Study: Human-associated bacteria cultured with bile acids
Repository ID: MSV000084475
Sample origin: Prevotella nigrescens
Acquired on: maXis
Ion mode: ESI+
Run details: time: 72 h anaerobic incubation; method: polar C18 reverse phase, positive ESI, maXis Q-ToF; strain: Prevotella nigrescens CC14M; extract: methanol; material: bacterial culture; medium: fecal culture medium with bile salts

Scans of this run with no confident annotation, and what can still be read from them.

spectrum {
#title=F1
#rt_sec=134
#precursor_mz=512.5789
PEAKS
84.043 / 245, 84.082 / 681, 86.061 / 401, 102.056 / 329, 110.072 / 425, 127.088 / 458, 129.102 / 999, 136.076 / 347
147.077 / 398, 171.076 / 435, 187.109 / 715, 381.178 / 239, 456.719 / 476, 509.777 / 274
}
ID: Fragments with one fitting formula: 171.076 C7H11N2O3+, 136.076 C8H10NO+, 127.088 C6H11N2O+, 110.072 C5H8N3+, 102.056 C4H8NO2+, 86.061 C4H8NO+. No formula scored well. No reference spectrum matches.

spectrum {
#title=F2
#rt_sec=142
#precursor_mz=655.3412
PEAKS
86.061 / 175 [C4H8NO+], 155.081 / 176 [C7H11N2O2+], 171.076 / 327 [C7H11N2O3+], 189.088 / 252, 226.120 / 193 [C10H16N3O3+], 268.131 / 218, 311.169 / 241 [C9H23N6O6+], 315.167 / 344
339.166 / 344, 357.178 / 383, 396.191 / 158, 414.198 / 174, 485.236 / 999, 486.241 / 210
}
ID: Tentative composition C28H47N8O10+. (p = 0.55)

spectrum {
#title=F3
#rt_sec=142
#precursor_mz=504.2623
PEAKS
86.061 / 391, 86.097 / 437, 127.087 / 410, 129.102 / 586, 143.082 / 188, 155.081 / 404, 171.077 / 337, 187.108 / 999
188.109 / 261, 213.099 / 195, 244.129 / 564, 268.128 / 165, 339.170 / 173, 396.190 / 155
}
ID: Fragments with one fitting formula: 143.082 C6H11N2O2+, 86.097 C5H12N+, 86.061 C4H8NO+. No formula scored well. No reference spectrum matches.

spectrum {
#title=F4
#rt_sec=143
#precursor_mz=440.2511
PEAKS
86.097 / 195 [C5H12N+], 110.072 / 93 [C5H8N3+], 116.072 / 233 [C5H10NO2+], 127.087 / 759 [C6H11N2O+], 155.083 / 999 [C7H11N2O2+], 156.085 / 103, 169.134 / 226 [C9H17N2O+], 173.092 / 278 [C7H13N2O3+]
183.150 / 162 [C10H19N2O+], 240.170 / 105 [C12H22N3O2+], 250.156 / 94 [C13H20N3O2+], 268.167 / 97 [C13H22N3O3+], 272.160 / 100 [C12H22N3O4+], 325.188 / 88 [C15H25N4O4+]
}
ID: Tentatively CC(C)CC(NC(=O)C1CCCN1C(=O)CN)C(=O)NCC(=O)N1CCCC1C(=O)O or a related isomer (C20H33N5O6, [M+H]+). Class: Polypeptides. (p = 0.51).
Chance of each structure for C20H33N5O6 [M+H]+: CC(C)CC(NC(=O)C1CCCN1C(=O)CN)C(=O)NCC(=O)N1CCCC1C(=O)O: 0.39; CCC(C)C(NC(=O)C1CCCN1C(=O)CN)C(=O)NCC(=O)N1CCCC1C(=O)O: 0.15; other: 0.46

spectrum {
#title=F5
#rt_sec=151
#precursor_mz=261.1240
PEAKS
86.062 / 113, 91.055 / 61 [C7H7+], 103.054 / 83 [C8H7+], 107.049 / 64 [C7H7O+], 120.081 / 999 [C8H10N+], 121.084 / 84, 136.076 / 53 [C8H10NO+], 152.061 / 50
170.069 / 187 [C7H10N2O3+•], 170.098 / 79, 187.124 / 124 [C12H15N2+ (C2H2O3 lost)], 190.123 / 65 [C12H16NO+ (C2HNO2 lost)], 216.122 / 50, 261.124 / 58 [C14H17N2O3+ precursor]
}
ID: Likely formula C14H16N2O3 ([M+H]+, ion C14H17N2O3+). A better scan would help confirm this. (p = 0.73)

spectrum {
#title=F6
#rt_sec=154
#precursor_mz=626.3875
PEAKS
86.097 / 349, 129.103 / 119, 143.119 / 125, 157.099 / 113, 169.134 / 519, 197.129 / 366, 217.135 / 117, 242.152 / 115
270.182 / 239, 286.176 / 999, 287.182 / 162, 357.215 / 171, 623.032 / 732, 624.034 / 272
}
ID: Fragments with one fitting formula: 143.119 C7H15N2O+, 129.103 C6H13N2O+, 86.097 C5H12N+. No formula scored well. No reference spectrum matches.

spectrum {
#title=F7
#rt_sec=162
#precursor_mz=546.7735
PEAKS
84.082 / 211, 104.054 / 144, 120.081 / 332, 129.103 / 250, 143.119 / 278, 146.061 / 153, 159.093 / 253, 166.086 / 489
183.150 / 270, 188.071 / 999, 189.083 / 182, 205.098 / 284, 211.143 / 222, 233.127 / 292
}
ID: Fragments with one fitting formula: 143.119 C7H15N2O+, 129.103 C6H13N2O+, 120.081 C8H10N+, 84.082 C5H10N+. No formula scored well. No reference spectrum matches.

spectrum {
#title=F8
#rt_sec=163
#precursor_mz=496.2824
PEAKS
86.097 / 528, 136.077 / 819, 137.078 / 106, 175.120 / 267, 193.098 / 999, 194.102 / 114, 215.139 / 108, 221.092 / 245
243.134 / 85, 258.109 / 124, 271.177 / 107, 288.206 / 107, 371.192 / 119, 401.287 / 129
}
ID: Fragments with one fitting formula: 136.077 C8H10NO+, 86.097 C5H12N+. No formula scored well. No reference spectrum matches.

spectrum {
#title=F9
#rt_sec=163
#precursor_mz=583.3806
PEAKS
86.097 / 221 [C5H12N+], 130.052 / 116, 147.077 / 242 [C5H11N2O3+], 183.150 / 548 [C10H19N2O+], 184.155 / 85, 211.145 / 999 [C11H19N2O2+], 212.149 / 130, 260.161 / 300 [C11H22N3O4+]
324.230 / 542 [C17H30N3O3+], 325.232 / 114, 409.318 / 128, 437.313 / 127 [C23H41N4O4+], 470.299 / 270 [C22H40N5O6+], 583.383 / 199 [C28H51N6O7+ precursor]
}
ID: Tentatively CC(C)CC(N)C(=O)N1CCCC1C(=O)NC(CC(C)C)C(=O)NC(CC(C)C)C(=O)NC(CCC(N)=O)C(=O)O or a related isomer (C28H50N6O7, [M+H]+). Class: Polypeptides. (p = 0.52).
Chance of each structure for C28H50N6O7 [M+H]+: CC(C)CC(N)C(=O)N1CCCC1C(=O)NC(CC(C)C)C(=O)NC(CC(C)C)C(=O)NC(CCC(N)=O)C(=O)O: 0.11; other: 0.89

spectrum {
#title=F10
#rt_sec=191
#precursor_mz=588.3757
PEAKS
86.098 / 331, 120.081 / 223 [C8H10N+], 183.150 / 539 [C10H19N2O+], 199.180 / 77, 211.145 / 437 [C11H19N2O2+], 217.134 / 787 [C13H17N2O+], 231.169 / 185, 245.129 / 999 [C14H17N2O2+]
324.227 / 111, 358.216 / 503, 359.217 / 110, 441.303 / 108, 471.297 / 155 [C26H39N4O4+], 588.374 / 168 [C31H50N5O6+ precursor]
}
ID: Tentatively CCC(C)C(NC(=O)C1CCCN1C(=O)C(N)Cc1ccccc1)C(=O)NC(CC(C)C)C(=O)NC(C(=O)O)C(C)C or a related isomer (C31H49N5O6, [M+H]+). Class: Polypeptides. (p = 0.52).
Chance of each structure for C31H49N5O6 [M+H]+: CCC(C)C(NC(=O)C(NC(=O)C1CCCN1C(=O)C(N)Cc1ccccc1)C(C)CC)C(=O)NC(C(=O)O)C(C)C: 0.30; CCC(C)C(NC(=O)C1CCCN1C(=O)C(N)Cc1ccccc1)C(=O)NC(CC(C)C)C(=O)NC(C(=O)O)C(C)C: 0.08; other: 0.62

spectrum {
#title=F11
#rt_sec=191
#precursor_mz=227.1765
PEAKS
84.083 / 124, 86.097 / 900 [C5H12N+], 96.081 / 89 [C6H10N+], 98.097 / 93 [C6H12N+], 112.117 / 219, 114.092 / 330 [C6H12NO+], 114.974 / 130, 136.111 / 99
151.086 / 93, 154.159 / 999 [C10H20N+ (C2H3NO2 lost)], 168.906 / 89, 199.089 / 99, 199.182 / 186 [C11H23N2O+ (CO lost)], 205.053 / 116
}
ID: Likely formula C12H22N2O2 ([M+H]+, ion C12H23N2O2+). Class: Carboxylic acids and derivatives. (p = 0.75).
Chance of each structure for C12H22N2O2 [M+H]+: Cyclo(L-leucyl-leucyl), CC(C)CC1NC(=O)C(CC(C)C)NC1=O: 0.16; other: 0.84

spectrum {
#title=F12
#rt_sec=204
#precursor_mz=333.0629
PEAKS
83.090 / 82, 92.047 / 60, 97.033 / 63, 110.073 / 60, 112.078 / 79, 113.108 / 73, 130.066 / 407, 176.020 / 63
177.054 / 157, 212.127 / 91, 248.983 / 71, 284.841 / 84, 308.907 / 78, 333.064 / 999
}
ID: Ion formula C12H14N4NaO4S+; adduct and structure open. This ion alone may not settle the call.

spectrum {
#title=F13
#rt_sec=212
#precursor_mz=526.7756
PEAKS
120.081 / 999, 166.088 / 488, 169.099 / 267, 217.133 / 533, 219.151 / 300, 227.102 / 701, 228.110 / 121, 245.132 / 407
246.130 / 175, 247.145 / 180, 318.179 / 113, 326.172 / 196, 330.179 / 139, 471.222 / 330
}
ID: Fragments with one fitting formula: 166.088 C9H12NO2+, 120.081 C8H10N+. No formula scored well. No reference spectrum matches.

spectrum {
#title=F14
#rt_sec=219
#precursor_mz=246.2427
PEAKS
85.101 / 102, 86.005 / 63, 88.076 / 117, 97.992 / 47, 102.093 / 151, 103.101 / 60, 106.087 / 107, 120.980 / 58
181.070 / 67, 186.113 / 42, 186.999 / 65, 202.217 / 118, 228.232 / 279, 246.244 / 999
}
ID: Likely formula C14H31NO2 ([M+H]+, ion C14H32NO2+).

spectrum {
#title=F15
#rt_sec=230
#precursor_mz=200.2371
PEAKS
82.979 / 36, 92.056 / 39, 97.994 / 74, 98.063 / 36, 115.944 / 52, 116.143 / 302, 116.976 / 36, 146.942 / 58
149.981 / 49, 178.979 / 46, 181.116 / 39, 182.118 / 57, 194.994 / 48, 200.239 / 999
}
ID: Tentative composition C13H30N+.

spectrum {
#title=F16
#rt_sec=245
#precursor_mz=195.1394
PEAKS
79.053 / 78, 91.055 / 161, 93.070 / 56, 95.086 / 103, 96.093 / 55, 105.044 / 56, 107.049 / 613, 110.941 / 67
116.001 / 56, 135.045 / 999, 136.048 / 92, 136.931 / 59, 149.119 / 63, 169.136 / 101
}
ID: Fragments with one fitting formula: 95.086 C7H11+, 93.070 C7H9+, 91.055 C7H7+. No formula scored well. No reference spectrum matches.

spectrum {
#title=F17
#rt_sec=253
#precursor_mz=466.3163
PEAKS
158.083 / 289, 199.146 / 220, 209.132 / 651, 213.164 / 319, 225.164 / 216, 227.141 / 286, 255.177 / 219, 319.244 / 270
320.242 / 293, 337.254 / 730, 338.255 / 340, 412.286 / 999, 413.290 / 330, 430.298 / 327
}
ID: Likely glycocholic acid, CC(CCC(=O)NCC(=O)O)C1CCC2C3C(O)CC4CC(O)CCC4(C)C3CC(O)C12C (C26H43NO6, [M+H]+).

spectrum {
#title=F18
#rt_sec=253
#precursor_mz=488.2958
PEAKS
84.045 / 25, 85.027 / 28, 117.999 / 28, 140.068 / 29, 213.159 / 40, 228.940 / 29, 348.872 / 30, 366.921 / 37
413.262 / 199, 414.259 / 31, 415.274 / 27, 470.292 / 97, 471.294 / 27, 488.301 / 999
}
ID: Ion formula C26H43NNaO6+; adduct and structure open. A better scan would help confirm this.

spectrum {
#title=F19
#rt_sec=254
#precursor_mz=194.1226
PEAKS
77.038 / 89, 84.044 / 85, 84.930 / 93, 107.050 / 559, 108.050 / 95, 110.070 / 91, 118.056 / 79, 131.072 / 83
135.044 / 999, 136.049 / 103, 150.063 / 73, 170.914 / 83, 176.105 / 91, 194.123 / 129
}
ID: No formula scored well. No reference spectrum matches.

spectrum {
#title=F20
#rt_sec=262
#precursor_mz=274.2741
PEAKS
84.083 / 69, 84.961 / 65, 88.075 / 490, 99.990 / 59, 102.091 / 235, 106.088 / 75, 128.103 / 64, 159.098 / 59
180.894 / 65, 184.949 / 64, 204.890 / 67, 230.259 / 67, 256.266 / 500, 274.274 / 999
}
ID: Ion formula C16H36NO2+; adduct and structure open.

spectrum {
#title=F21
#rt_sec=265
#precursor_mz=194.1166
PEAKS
81.002 / 165, 82.936 / 170, 101.951 / 118, 107.050 / 999 [C7H7O+ (C4H9NO lost)], 119.049 / 88 [C8H7O+ (C3H9NO lost)], 128.948 / 113, 135.044 / 891 [C8H7O2+ (C3H9N lost)], 136.929 / 88
137.050 / 105, 139.884 / 125, 151.114 / 150, 165.064 / 83, 186.941 / 88, 194.118 / 185 [C11H16NO2+ precursor]
}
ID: Ion formula C11H16NO2+; adduct and structure open. A better scan would help confirm this. (p = 0.97).
Chance of each structure for C11H16NO2 [M]+: (4-carboxyphenyl)methyl-trimethylazanium, C[N+](C)(C)Cc1ccc(C(=O)O)cc1: 0.24; other: 0.76

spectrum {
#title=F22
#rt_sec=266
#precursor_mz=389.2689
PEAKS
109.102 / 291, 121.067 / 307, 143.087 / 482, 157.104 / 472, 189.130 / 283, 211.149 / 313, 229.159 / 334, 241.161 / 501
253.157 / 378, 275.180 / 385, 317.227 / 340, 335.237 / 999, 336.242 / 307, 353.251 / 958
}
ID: Ion formula C24H37O4+; adduct and structure open.

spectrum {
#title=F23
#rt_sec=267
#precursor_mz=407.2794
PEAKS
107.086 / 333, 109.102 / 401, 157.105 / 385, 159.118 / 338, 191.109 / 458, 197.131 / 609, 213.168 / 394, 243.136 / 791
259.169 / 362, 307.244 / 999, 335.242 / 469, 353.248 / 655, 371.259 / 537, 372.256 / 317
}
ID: Mass differences fit 2 H2O to 371.259, 3 H2O to 353.248. Fragments with one fitting formula: 159.118 C12H15+, 109.102 C8H13+, 107.086 C8H11+. No formula scored well. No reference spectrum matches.

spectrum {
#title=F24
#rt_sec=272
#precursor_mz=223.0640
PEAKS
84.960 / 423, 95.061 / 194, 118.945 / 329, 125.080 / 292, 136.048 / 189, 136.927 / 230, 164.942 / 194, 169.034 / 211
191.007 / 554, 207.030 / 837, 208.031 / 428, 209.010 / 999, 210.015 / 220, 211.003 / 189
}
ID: Tentative composition C9H19S3+. A better scan would help confirm this. Some main peaks are unassigned, so the spectrum may be mixed.

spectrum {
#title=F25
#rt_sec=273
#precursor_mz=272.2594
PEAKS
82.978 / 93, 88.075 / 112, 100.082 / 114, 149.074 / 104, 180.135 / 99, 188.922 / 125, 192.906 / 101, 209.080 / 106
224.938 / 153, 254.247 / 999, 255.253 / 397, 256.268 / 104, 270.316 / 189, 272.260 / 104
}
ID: Ion formula C16H34NO2+; adduct and structure open. A better scan would help confirm this. Some main peaks are unassigned, so the spectrum may be mixed.

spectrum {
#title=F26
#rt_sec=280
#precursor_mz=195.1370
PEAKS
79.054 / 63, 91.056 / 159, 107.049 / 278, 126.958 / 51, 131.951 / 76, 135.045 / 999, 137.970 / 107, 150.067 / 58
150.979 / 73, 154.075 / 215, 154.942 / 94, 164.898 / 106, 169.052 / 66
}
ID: Tentative composition C12H19O2+. A better scan would help confirm this. Some main peaks are unassigned, so the spectrum may be mixed.

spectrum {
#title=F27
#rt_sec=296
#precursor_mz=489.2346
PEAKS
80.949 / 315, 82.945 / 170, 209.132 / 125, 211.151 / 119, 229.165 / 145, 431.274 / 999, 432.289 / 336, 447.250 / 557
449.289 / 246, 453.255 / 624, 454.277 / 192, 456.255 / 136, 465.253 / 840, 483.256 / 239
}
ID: No formula scored well. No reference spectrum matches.

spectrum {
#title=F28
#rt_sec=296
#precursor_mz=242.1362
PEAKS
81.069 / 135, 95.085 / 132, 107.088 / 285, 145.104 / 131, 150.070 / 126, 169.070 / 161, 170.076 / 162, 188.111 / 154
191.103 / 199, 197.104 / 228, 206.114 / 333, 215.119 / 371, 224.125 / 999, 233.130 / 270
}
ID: Fragments with one fitting formula: 81.069 C6H9+. No formula scored well. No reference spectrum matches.

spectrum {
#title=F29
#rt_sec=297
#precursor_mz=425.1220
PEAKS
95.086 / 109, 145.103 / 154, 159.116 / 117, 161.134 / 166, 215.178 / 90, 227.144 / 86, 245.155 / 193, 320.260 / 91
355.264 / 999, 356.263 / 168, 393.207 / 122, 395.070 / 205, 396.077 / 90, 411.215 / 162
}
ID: Tentative composition C21H22NaO8+. A better scan would help confirm this. Some main peaks are unassigned, so the spectrum may be mixed.
